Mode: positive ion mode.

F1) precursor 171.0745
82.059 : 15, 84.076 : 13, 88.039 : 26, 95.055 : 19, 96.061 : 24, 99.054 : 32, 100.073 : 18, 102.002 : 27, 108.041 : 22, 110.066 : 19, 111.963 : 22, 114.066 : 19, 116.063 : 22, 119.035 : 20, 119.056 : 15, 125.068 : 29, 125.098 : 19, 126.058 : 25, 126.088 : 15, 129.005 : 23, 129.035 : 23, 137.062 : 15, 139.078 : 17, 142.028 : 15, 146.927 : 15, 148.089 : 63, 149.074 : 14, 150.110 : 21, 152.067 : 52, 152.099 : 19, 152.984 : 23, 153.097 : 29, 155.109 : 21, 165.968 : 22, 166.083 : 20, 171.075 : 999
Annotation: Precursor loses CH2O2 to 125.068. By mass alone: 88.039 C3H6NO2+. No confident formula. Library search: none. Eluted at 0.3 min.

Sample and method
Organism or sample type: Homo sapiens
Instrument: maXis
Sample metadata: clinical group: healthy; material: feces
Project: DrugMetabolism
Tags: fecal, urine, skin, healthy subjects, drug metabolism
